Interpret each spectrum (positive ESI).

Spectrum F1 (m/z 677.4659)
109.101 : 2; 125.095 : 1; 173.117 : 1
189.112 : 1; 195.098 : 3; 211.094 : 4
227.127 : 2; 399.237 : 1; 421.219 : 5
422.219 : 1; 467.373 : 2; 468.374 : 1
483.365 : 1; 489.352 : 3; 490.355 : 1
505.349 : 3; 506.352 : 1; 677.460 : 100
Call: Ion formula probably C37H66NaO9+. Retention time: 11.4 min.
Fragment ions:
- m/z 489.352 C28H50NaO5+ loss of C9H16O4
- m/z 421.219 C21H34NaO7+
- m/z 399.237 C21H35O7+
- m/z 227.127 C12H19O4+
- m/z 211.094 C9H16NaO4+
- m/z 195.098 C9H16NaO3+
- m/z 189.112 C9H17O4+
- m/z 173.117 C9H17O3+
- m/z 125.095 C6H14NaO+
- m/z 109.101 C8H13+

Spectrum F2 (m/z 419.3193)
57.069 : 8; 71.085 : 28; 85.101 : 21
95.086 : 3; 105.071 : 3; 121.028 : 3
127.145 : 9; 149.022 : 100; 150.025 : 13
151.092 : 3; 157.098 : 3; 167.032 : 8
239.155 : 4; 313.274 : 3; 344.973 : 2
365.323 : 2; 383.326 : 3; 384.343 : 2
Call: By mass alone: 85.101 C6H13+, 71.085 C5H11+, 57.069 C4H9+. Formula: undetermined. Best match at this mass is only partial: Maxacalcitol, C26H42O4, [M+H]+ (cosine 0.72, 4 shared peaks). Retention time: 11.4 min.

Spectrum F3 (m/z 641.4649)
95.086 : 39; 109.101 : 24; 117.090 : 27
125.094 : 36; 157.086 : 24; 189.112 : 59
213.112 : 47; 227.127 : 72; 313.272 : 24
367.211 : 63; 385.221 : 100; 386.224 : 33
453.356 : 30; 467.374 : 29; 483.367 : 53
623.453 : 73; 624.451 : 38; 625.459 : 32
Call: By mass alone: 109.101 C8H13+, 95.086 C7H11+. Formula: undetermined. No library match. Retention time: 11.3 min.

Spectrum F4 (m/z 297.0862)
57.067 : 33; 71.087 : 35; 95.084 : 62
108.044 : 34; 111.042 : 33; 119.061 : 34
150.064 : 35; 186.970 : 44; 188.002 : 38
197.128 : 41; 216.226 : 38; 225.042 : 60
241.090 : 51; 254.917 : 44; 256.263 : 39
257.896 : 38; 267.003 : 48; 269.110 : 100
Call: Formula: undetermined. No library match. Retention time: 11.4 min.

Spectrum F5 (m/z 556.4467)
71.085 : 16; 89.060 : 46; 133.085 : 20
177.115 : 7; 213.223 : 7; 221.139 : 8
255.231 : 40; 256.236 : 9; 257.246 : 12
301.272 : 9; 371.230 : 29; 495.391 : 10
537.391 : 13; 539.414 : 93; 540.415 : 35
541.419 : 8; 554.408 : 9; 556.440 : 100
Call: Tentatively Octaethylene glycol monododecyl ether, CCCCCCCCCCCCOCCOCCOCCOCCOCCOCCOCCOCCO or a related isomer (C28H58O9, [M+NH4]+). Confidence 0.57. Retention time: 11.2 min.
Fragment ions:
- m/z 556.440 C28H62NO9+ (precursor)
- m/z 539.414 C28H59O9+ loss of NH3
- m/z 495.391 C26H55O8+ loss of C2H7NO
- m/z 301.272 C18H37O3+
- m/z 257.246 C16H33O2+
- m/z 255.231 C16H31O2+
- m/z 221.139 C10H21O5+
- m/z 133.085 C6H13O3+
- m/z 89.060 C4H9O2+
- m/z 71.085 C5H11+
Ranked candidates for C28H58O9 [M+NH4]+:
- Octaethylene glycol monododecyl ether, CCCCCCCCCCCCOCCOCCOCCOCCOCCOCCOCCOCCO 0.57
- something else 0.43

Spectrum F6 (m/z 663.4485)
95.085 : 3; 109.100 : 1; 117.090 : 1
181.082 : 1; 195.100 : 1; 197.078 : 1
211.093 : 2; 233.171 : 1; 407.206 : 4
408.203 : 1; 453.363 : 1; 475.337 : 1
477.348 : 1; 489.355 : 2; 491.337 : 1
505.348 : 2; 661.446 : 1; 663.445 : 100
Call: Formula: undetermined. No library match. Retention time: 11.3 min.

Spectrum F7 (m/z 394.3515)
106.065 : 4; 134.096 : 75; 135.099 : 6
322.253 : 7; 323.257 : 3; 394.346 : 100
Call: Likely DODPA, CC(C)(C)CC(C)(C)c1ccc(Nc2ccc(C(C)(C)CC(C)(C)C)cc2)cc1 (C28H43N, [M+H]+). Confidence 0.79. Retention time: 11.5 min.
Fragment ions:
- m/z 394.346 C28H44N+ (precursor)
- m/z 322.253 C23H32N+ from *C(C)(C)c1ccc(Nc2ccc(C(C)(C)CC(C)(C)C)cc2)cc1
- m/z 134.096 C9H12N+
- m/z 106.065 C7H8N+
Ranked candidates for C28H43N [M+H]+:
- DODPA, CC(C)(C)CC(C)(C)c1ccc(Nc2ccc(C(C)(C)CC(C)(C)C)cc2)cc1 0.79
- something else 0.21

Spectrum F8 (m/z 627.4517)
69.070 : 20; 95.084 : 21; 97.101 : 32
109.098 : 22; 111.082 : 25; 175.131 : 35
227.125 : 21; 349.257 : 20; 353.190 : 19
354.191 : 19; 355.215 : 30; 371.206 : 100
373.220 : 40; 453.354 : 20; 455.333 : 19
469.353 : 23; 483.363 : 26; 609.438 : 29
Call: Ion formula probably C35H63O9+. Confidence 0.59. Retention time: 11.2 min.
Fragment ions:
- m/z 609.438 C35H61O8+ loss of H2O
- m/z 469.353 C27H49O6+ loss of C8H14O3
- m/z 455.333 C26H47O6+ loss of C9H16O3
- m/z 453.354 C27H49O5+ loss of C8H14O4
- m/z 373.220 C19H33O7+
- m/z 371.206 C19H31O7+
- m/z 349.257 C18H37O6+
- m/z 97.101 C7H13+
- m/z 95.084 C7H11+
- m/z 69.070 C5H9+

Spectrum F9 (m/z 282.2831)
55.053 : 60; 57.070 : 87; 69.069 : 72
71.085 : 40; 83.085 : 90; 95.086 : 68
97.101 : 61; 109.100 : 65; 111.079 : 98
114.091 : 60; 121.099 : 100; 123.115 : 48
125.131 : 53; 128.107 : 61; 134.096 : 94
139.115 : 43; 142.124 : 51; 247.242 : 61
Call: Ion formula probably C18H36NO+. Retention time: 11.3 min.

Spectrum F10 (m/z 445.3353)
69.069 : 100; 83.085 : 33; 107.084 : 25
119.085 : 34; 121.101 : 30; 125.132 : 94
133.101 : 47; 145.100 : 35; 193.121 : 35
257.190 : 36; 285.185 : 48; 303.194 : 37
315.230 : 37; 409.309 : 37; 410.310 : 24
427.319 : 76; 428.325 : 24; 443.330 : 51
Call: Ion C28H45O4+, likely [M+H]+ of C28H44O4; structure open. Confidence 0.84. Retention time: 11.3 min.
Fragment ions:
- m/z 427.319 C28H43O3+ loss of H2O
- m/z 409.309 C28H41O2+ loss of 2 H2O
- m/z 315.230 C21H31O2+ loss of C7H14O2
- m/z 303.194 C19H27O3+ loss of C9H18O
- m/z 285.185 C19H25O2+ loss of C9H20O2
- m/z 257.190 C18H25O+ loss of C10H20O3
- m/z 193.121 C12H17O2+
- m/z 145.100 C11H13+
- m/z 133.101 C10H13+
- m/z 125.132 C9H17+
- m/z 121.101 C9H13+
- m/z 119.085 C9H11+
- m/z 107.084 C8H11+
- m/z 83.085 C6H11+
- m/z 69.069 C5H9+

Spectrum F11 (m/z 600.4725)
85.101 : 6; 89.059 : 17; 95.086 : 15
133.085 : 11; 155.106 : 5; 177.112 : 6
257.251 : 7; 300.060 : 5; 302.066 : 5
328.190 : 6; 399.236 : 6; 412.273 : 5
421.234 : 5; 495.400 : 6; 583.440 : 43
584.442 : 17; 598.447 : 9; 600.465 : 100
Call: Tentatively Polidocanol, CCCCCCCCCCCCOCCOCCOCCOCCOCCOCCOCCOCCOCCO or a related isomer (C30H62O10, [M+NH4]+). Confidence 0.58. Retention time: 11.4 min.
Fragment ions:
- m/z 600.465 C30H66NO10+ (precursor)
- m/z 583.440 C30H63O10+ loss of NH3
- m/z 177.112 C8H17O4+
- m/z 155.106 C9H15O2+
- m/z 133.085 C6H13O3+
- m/z 95.086 C7H11+
- m/z 89.059 C4H9O2+
- m/z 85.101 C6H13+
Ranked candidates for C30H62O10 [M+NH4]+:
- Polidocanol, CCCCCCCCCCCCOCCOCCOCCOCCOCCOCCOCCOCCOCCO 0.58
- something else 0.42

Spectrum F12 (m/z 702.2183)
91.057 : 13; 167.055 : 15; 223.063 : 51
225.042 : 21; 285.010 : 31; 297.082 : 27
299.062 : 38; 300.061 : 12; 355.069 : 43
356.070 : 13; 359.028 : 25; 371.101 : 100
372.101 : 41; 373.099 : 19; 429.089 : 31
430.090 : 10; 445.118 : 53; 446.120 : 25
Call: Likely siloxane background ion. Confidence 0.95. Retention time: 11.2 min.

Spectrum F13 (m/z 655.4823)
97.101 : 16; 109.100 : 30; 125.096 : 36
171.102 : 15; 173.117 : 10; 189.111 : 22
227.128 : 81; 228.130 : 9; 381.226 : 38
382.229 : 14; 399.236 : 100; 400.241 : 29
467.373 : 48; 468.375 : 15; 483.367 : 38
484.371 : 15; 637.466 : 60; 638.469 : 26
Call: Ion formula probably C37H67O9+. Retention time: 11.4 min.
Fragment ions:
- m/z 637.466 C37H65O8+ loss of H2O
- m/z 483.367 C28H51O6+ loss of C9H16O3
- m/z 467.373 C28H51O5+ loss of C9H16O4
- m/z 399.236 C21H35O7+
- m/z 381.226 C21H33O6+
- m/z 227.128 C12H19O4+
- m/z 189.111 C9H17O4+
- m/z 173.117 C9H17O3+
- m/z 171.102 C9H15O3+
- m/z 125.096 C8H13O+
- m/z 109.100 C8H13+
- m/z 97.101 C7H13+

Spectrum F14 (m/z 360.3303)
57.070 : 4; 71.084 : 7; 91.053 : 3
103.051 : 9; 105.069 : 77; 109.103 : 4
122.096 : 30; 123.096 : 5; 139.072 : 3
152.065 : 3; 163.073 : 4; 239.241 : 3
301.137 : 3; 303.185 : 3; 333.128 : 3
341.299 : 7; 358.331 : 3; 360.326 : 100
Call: Tentatively C16 0 N-Acyl 2-phenylethylamine, CCCCCCCCCCCCCCCC(=O)NCCc1ccccc1 or a related isomer (C24H41NO, [M+H]+). Likely class: Fatty Acyls. Confidence 0.60. Retention time: 11.5 min.
Fragment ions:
- m/z 360.326 C24H42NO+ (precursor)
- m/z 122.096 C8H12N+
- m/z 105.069 C8H9+
- m/z 71.084 C5H11+
- m/z 57.070 C4H9+
Ranked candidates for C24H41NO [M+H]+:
- C16 0 N-Acyl 2-phenylethylamine, CCCCCCCCCCCCCCCC(=O)NCCc1ccccc1 0.35
- N-[(4-methylphenyl)methyl]hexadecanamide, CCCCCCCCCCCCCCCC(=O)NCc1ccc(C)cc1 0.04
- something else 0.61

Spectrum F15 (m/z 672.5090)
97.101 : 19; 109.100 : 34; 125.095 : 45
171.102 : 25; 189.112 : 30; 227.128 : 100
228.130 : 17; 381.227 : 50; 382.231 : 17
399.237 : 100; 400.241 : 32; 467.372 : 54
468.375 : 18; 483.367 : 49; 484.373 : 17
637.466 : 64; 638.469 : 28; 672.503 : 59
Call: Ion formula probably C37H70NO9+. Retention time: 11.4 min.
Fragment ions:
- m/z 672.503 C37H70NO9+ (precursor)
- m/z 637.466 C37H65O8+ loss of H2O + NH3
- m/z 483.367 C28H51O6+ loss of C9H19NO3
- m/z 467.372 C28H51O5+
- m/z 399.237 C21H35O7+
- m/z 227.128 C12H19O4+
- m/z 189.112 C9H17O4+
- m/z 171.102 C9H15O3+
- m/z 125.095 C8H13O+
- m/z 109.100 C8H13+
- m/z 97.101 C7H13+

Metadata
MS platform: Xevo G2 Q-Tof
Sample metadata: run type: medium control
Study: Stachybotrys at
